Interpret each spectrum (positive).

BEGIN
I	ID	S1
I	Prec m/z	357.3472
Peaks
91.0582 : 21,
115.9644 : 38,
133.9749 : 32,
184.0734 : 27,
296.2951 : 999 [C19H38NO+ (loss of C2H7NO)],
297.2984 : 175
END
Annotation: Best ion formula, uncertain: C21H45N2O2+. (p = 0.65). Retention time: 343 s.
Chance of each structure for C21H44N2O2 [M+H]+: 3-(hexadecanoylamino)-N,N-dimethylpropan-1-amine oxide, CCCCCCCCCCCCCCCC(=O)NCCC[N+](C)(C)[O-]: 0.43; something else: 0.57

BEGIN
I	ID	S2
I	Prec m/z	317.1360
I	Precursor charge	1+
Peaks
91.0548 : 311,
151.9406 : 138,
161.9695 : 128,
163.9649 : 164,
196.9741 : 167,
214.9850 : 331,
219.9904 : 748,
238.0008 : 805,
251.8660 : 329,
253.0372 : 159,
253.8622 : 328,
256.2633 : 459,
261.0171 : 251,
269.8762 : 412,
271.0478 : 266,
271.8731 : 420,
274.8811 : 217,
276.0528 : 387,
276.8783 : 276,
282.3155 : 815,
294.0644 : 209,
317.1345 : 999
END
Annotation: By mass alone: 91.0548 C7H7+. Possible markers: 91.0548 (benzyl or tropylium). Retention time: 348 s.

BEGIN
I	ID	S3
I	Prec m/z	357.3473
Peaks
91.0581 : 27,
115.9644 : 42,
133.9748 : 46,
156.9909 : 24,
184.0736 : 123,
264.2688 : 66 [C18H34N+ (loss of C3H11NO2)],
296.2949 : 999 [C19H38NO+ (loss of C2H7NO)],
297.2983 : 183
END
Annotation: Best ion formula, uncertain: C21H45N2O2+. (p = 0.65). Retention time: 365 s.
Chance of each structure for C21H44N2O2 [M+H]+: 3-(hexadecanoylamino)-N,N-dimethylpropan-1-amine oxide, CCCCCCCCCCCCCCCC(=O)NCCC[N+](C)(C)[O-]: 0.43; something else: 0.57

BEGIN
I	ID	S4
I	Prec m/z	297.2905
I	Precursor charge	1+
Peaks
256.2637 : 999 [C16H34NO+ (loss of C2H3N)],
257.2670 : 159
END
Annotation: Best ion formula, uncertain: C18H37N2O+. (p = 0.77). Retention time: 336 s.

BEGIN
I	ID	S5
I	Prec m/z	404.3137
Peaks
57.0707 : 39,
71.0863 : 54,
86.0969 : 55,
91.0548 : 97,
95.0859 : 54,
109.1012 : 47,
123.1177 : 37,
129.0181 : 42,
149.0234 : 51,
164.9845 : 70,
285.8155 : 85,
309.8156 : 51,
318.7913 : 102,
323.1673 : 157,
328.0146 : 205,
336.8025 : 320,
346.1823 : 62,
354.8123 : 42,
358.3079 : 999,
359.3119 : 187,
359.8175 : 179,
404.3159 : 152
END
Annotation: Best ion formula, uncertain: C23H43NNaO3+. This ion alone may not settle the call. Retention time: 354 s.

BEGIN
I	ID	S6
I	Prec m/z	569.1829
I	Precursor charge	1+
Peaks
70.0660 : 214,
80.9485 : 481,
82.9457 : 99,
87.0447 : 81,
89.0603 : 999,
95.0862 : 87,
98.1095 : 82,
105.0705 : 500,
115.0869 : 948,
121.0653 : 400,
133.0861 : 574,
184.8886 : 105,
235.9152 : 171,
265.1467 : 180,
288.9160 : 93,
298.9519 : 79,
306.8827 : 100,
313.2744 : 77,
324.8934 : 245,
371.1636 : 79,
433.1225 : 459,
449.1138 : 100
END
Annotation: By mass alone: 121.0653 C8H9O+, 115.0869 C5H11N2O+, 105.0705 C8H9+, 95.0862 C7H11+, 89.0603 C4H9O2+, 87.0447 C4H7O2+, 70.0660 C4H8N+. Possible markers: 89.0603 (polyethylene glycol unit), 70.0660 (proline immonium). Retention time: 353 s.

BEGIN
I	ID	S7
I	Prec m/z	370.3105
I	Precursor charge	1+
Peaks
69.0707 : 54 [C5H9+],
73.0475 : 80,
81.0707 : 57 [C6H9+],
83.0863 : 53 [C6H11+],
91.0540 : 999 [C7H7+],
92.0579 : 76,
95.0860 : 71 [C7H11+],
97.1017 : 54 [C7H13+],
106.0656 : 49 [C7H8N+],
108.0812 : 308 [C7H10N+],
109.1016 : 46 [C8H13+],
114.0737 : 173,
129.0549 : 42,
147.0655 : 41,
184.0735 : 72,
190.1225 : 42 [C12H16NO+],
198.1279 : 179 [C14H16N+],
268.9781 : 53,
285.0098 : 319,
303.0207 : 59,
327.0779 : 94,
370.3093 : 54 [precursor]
END
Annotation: Probably FA 18:2 amide of benzylamine, C25H39NO, as [M+H]+. (p = 0.71). Retention time: 362 s.

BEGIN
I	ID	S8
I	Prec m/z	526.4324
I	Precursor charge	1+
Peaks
57.0708 : 59 [C4H9+],
71.0864 : 114 [C5H11+],
80.9485 : 44,
85.1020 : 80 [C6H13+],
87.0446 : 36,
89.0604 : 999,
101.0603 : 34,
107.0706 : 60 [C4H11O3+],
130.0863 : 79,
133.0862 : 917,
134.0896 : 41,
177.1124 : 154,
357.1475 : 317,
358.1509 : 90,
425.8267 : 33,
443.8387 : 46
END
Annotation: Tentatively CCCCCCCCCCCCCOCCOCCOCCOCCOCCOCCOCCO or a related isomer (C27H56O8, [M+NH4]+). (p = 0.66). Retention time: 330 s.
Chance of each structure for C27H56O8 [M+NH4]+: CCCCCCCCCCCCCOCCOCCOCCOCCOCCOCCOCCO: 0.66; CC(C)CCCCCCCCCCOCCOCCOCCOCCOCCOCCOCCO: 0.04; something else: 0.30

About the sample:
Organism: Mus musculus
Instrument: Q Exactive Plus
Material: cells
Strain: Neuro-2a
Treatment: acetamiprid
Title: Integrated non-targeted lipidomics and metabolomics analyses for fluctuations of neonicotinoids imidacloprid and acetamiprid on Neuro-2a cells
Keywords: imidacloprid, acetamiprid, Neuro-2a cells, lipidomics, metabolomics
